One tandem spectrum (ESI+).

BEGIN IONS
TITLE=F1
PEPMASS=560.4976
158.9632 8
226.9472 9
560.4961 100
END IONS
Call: Reads as inorganic or metal-containing ion. A better scan would help confirm this. It comes off at 653 s.

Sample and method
Sample origin: Mus musculus
MS platform: impact
Preparation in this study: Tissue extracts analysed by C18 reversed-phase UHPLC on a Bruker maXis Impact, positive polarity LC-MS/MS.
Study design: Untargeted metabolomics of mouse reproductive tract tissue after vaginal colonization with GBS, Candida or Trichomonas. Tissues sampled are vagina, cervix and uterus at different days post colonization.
Method: C18 RP-UHPLC positive maXis Impact
Material: uterus
MassIVE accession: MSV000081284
